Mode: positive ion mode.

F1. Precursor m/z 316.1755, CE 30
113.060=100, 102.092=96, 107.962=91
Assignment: Ion formula probably C15H26NO6+. A better scan would help confirm this. The spectrum may be mixed. Observed at 502 s.
Peaks:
113.060 C6H9O2+
102.092 C5H12NO+

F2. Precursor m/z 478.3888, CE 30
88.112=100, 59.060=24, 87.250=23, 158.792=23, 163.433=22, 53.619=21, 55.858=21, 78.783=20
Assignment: Ion formula probably C29H52NO4+. Much of the strong signal is not assigned to this ion. The spectrum may be mixed. Observed at 502 s.

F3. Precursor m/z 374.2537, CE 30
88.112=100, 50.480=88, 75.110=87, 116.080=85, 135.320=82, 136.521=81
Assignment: Ion formula probably C19H36NO6+. A better scan would help confirm this. Much of the strong signal is not assigned to this ion. The spectrum may be mixed. Observed at 502 s.

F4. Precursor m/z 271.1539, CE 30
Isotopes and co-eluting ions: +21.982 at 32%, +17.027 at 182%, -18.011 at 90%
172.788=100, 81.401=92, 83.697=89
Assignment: Ion formula probably C14H23O5+. Another ion of the same compound would help confirm this. Much of the strong signal is not assigned to this ion. Observed at 502 s.

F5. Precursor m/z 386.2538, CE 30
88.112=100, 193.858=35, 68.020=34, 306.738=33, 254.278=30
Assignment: Ion formula probably C20H36NO6+. A better scan would help confirm this. Much of the strong signal is not assigned to this ion. The spectrum may be mixed. Observed at 503 s.

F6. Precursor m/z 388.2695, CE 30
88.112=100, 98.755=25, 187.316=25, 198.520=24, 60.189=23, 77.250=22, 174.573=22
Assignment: Ion formula probably C20H38NO6+. A better scan would help confirm this. Much of the strong signal is not assigned to this ion. The spectrum may be mixed. Observed at 503 s.

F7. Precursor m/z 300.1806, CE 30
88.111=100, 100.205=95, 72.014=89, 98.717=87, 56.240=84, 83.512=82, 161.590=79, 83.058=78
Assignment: Ion formula probably C15H26NO5+. Another ion of the same compound would help confirm this. Much of the strong signal is not assigned to this ion. The spectrum may be mixed. Observed at 504 s.

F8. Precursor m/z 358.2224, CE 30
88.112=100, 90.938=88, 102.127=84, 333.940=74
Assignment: Ion formula probably C18H32NO6+. Another ion of the same compound would help confirm this. The spectrum may be mixed. Observed at 504 s.
Peaks:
102.127 C6H16N+
88.112 C5H14N+

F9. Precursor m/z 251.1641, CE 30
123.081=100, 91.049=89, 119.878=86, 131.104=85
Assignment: Ion formula probably C15H23O3+. Much of the strong signal is not assigned to this ion. Observed at 504 s.

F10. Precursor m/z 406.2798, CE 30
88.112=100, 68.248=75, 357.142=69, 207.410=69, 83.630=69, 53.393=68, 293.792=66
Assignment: Ion formula probably C20H40NO7+. A better scan would help confirm this. Much of the strong signal is not assigned to this ion. The spectrum may be mixed. Observed at 504 s.

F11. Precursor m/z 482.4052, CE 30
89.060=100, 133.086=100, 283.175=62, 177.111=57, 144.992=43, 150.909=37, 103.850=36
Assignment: [M+NH4]+ of C25H52O7; a weak lead is CCCCCCCCCCCCCOCCOCCOCCOCCOCCOCCO or something close to it. Class: Organooxygen compounds. The spectrum may be mixed. Observed at 504 s.
Peaks:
283.175 C12H27O7+ (C13H29N lost)
Ranked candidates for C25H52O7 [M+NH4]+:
CCCCCCCCCCCCCOCCOCCOCCOCCOCCOCCO, p=44%
not listed, p=56%

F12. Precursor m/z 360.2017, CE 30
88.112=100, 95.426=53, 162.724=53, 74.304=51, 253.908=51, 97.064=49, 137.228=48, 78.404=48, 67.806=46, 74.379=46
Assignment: Ion formula probably C17H30NO7+. A better scan would help confirm this. Much of the strong signal is not assigned to this ion. The spectrum may be mixed. Observed at 504 s.

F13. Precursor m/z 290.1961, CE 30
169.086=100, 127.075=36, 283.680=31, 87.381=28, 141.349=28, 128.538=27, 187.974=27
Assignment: Ion formula probably C14H28NO5+. A better scan would help confirm this. Much of the strong signal is not assigned to this ion. The spectrum may be mixed. Observed at 504 s.

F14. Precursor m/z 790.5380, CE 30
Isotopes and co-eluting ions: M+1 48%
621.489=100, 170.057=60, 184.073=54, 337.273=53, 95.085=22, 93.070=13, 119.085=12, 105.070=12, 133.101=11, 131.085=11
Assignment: Likely formula C45H76NO8P ([M+H]+, ion C45H77NO8P+). Class: Glycerophospholipids. Observed at 504 s.
Peaks:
337.273 C21H37O3+
184.073 C5H15NO4P+
170.057 C4H13NO4P+
133.101 C10H13+
131.085 C10H11+
119.085 C9H11+
105.070 C8H9+
95.085 C7H11+
93.070 C7H9+
Ranked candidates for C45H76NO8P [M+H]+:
CCC=CCC=CCC=CCC=CCC=CCCCC(=O)OC(COC(=O)CCCCCCCC=CCC=CCCCCC)COP(=O)(O)OCCN(C)C, p=22%
CCC=CCC=CCC=CCC=CCC=CCCCC(=O)OCC(COP(=O)(O)OCCN(C)C)OC(=O)CCCCCCCC=CCC=CCCCCC, p=17%
not listed, p=61%

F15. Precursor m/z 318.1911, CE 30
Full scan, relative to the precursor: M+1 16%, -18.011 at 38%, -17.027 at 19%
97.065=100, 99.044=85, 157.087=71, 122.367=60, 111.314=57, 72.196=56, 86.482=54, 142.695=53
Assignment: Ion formula probably C15H28NO6+. Much of the strong signal is not assigned to this ion. Observed at 505 s.

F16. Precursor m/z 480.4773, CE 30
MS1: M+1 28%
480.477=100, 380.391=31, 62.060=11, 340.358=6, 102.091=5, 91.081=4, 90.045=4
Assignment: Ion formula probably C31H62NO2+. A better scan would help confirm this. Observed at 505 s.

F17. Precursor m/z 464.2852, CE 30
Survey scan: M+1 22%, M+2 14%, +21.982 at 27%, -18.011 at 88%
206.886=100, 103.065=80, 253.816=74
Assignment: Ion formula probably C22H42NO9+. Another ion of the same compound would help confirm this. Much of the strong signal is not assigned to this ion. Observed at 505 s.

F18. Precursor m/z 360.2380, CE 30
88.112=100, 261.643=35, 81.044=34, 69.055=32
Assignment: Ion formula probably C18H34NO6+. A better scan would help confirm this. The spectrum may be mixed. Observed at 505 s.

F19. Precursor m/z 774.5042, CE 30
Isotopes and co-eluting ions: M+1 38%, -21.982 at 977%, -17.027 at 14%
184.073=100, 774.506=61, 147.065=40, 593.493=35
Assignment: Ion formula probably C42H74NNaO8P+. Observed at 505 s.
Peaks:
774.506 precursor
593.493 C40H65O3+ (C2H9NNaO5P lost)
147.065 C6H11O4+

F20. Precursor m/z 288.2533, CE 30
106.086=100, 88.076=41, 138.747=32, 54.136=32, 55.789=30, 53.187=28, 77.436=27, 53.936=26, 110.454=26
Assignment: The ion is C16H34NO3+. Much of the strong signal is not assigned to this ion. The spectrum may be mixed. Observed at 505 s.

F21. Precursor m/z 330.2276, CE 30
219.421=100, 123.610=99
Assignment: Ion formula probably C17H32NO5+. A better scan would help confirm this. Much of the strong signal is not assigned to this ion. The spectrum may be mixed. Observed at 505 s.

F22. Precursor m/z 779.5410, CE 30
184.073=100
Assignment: Likely the lipid PC 36:6 (C44H76NO8P, [M+H]+). What was isolated is the M+1 isotope of that ion. Observed at 505 s.

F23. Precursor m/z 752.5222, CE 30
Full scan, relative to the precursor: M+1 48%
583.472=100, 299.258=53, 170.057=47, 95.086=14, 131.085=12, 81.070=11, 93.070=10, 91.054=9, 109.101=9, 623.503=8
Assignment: [M+H]+ of C42H74NO8P; a weak lead is PE-NMe2(15:0/20:5(5Z,8Z,11Z,14Z,17Z)), CCC=CCC=CCC=CCC=CCC=CCCCC(=O)OC(COC(=O)CCCCCCCCCCCCCC)COP(=O)(O)OCCN(C)C or something close to it. Class: Glycerophospholipids. Observed at 506 s.
Peaks:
623.503 C41H67O4+ (CH8NO4P lost)
583.472 C38H63O4+ (C4H12NO4P lost)
299.258 C18H35O3+
170.057 C4H13NO4P+
131.085 C10H11+
109.101 C8H13+
95.086 C7H11+
93.070 C7H9+
91.054 C7H7+
81.070 C6H9+
Ranked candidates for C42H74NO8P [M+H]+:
PE-NMe2(20:5(5Z,8Z,11Z,14Z,17Z)/15:0), CCC=CCC=CCC=CCC=CCC=CCCCC(=O)OCC(COP(=O)(O)OCCN(C)C)OC(=O)CCCCCCCCCCCCCC, p=14%
PE-NMe2(15:0/20:5(5Z,8Z,11Z,14Z,17Z)), CCC=CCC=CCC=CCC=CCC=CCCCC(=O)OC(COC(=O)CCCCCCCCCCCCCC)COP(=O)(O)OCCN(C)C, p=11%
not listed, p=75%

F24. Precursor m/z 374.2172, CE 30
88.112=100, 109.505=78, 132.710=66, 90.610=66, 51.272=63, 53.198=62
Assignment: Ion formula probably C18H32NO7+. A better scan would help confirm this. Much of the strong signal is not assigned to this ion. The spectrum may be mixed. Observed at 506 s.

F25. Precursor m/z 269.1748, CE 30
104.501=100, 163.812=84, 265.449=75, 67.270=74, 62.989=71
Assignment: Ion formula probably C15H25O4+. A better scan would help confirm this. Much of the strong signal is not assigned to this ion. The spectrum may be mixed. Observed at 507 s.

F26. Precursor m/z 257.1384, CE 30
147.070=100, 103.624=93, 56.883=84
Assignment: Ion formula probably C13H21O5+. Another ion of the same compound would help confirm this. The spectrum may be mixed. Observed at 507 s.

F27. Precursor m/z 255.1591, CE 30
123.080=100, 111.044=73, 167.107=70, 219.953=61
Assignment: Ion formula probably C14H23O4+. The spectrum may be mixed. Observed at 507 s.
Peaks:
123.080 C8H11O+ (C6H12O3 lost)
111.044 C6H7O2+ (C8H16O2 lost)

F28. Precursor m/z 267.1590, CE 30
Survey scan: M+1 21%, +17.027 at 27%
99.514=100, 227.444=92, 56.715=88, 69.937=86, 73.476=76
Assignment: Ion formula probably C15H23O4+. A better scan would help confirm this. Much of the strong signal is not assigned to this ion. Observed at 507 s.

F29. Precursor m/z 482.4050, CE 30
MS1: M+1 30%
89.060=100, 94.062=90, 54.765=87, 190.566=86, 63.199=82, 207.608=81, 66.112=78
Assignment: The ion is C25H56NO7+. A better scan would help confirm this. Much of the strong signal is not assigned to this ion. Observed at 507 s.

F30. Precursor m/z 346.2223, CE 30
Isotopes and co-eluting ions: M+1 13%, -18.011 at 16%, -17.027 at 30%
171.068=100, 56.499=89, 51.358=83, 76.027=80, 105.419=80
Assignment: Ion formula probably C17H32NO6+. A better scan would help confirm this. Much of the strong signal is not assigned to this ion. Observed at 508 s.

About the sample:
Acquired on: Thermo Orbitrap ID-X Tribrid
Sample metadata: method: positive mode lipidomics, C18; run type: pooled QC; material: Worms; chromatography: Reversed phase; Thermo Accucore Vanquish C18+ UHPLC (100 x 2.1mm, 1.5um)
Study: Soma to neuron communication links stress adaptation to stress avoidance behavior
